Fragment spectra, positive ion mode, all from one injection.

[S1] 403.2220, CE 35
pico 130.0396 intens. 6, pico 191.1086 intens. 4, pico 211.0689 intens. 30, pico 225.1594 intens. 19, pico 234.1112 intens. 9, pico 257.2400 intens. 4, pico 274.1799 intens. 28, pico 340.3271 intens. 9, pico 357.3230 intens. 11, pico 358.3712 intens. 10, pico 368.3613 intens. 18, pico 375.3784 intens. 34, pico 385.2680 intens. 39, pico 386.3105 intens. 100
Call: Neutral losses: C5H7NO3 to 274.1799. By mass alone: 130.0396 C7H4N3+. RT 68.7 min.

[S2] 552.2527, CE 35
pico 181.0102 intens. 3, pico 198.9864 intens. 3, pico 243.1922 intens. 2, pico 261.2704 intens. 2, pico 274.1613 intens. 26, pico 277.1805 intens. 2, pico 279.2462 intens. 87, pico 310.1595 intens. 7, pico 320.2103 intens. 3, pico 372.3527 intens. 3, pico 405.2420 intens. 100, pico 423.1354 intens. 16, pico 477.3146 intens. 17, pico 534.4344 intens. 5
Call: No annotation. RT 69.0 min.

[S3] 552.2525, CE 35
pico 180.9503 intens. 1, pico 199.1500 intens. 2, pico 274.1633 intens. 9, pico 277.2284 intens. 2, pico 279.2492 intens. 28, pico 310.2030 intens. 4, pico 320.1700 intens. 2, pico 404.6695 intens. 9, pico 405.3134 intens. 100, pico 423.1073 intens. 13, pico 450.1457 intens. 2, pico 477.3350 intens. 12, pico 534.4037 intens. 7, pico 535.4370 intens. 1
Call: Ranked ion formulas (unconfirmed): C31H39FN3OS2+ 0.22. RT 69.1 min.

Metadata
Listed for the study as a whole: Petroselinum crispum, blank sample
Instrument: LTQ-FT (Thermo Fisher Scientific)
This injection: tissue: root; cultivar: Paramount; treatment: cultivation shelf grown, 34S labeled
Study: LC-MS analysis of parsley
